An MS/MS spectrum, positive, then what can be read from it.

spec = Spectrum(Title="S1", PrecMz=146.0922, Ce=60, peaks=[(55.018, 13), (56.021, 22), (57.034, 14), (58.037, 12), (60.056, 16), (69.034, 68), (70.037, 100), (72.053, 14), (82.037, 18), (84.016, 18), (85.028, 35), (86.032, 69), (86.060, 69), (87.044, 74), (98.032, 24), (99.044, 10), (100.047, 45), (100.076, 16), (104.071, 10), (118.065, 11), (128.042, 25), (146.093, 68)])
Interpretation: Tentative composition C5H12N3O2+. The spectrum may be mixed. Elutes at 37 s.

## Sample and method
Organism: Cormus domestica
Mass spectrometer: Thermo Q Exactive Orbitrap
Preparation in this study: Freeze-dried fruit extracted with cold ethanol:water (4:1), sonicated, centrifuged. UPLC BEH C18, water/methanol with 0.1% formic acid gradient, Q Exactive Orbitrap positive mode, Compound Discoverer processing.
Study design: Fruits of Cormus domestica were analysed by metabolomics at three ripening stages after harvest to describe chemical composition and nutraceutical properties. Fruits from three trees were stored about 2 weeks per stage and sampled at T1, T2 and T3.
Method: positive mode, data-dependent top5 MS2
Material: fruit
Time: T2 (ripening stage 2)
Extract: ethanol:water 4:1
Title: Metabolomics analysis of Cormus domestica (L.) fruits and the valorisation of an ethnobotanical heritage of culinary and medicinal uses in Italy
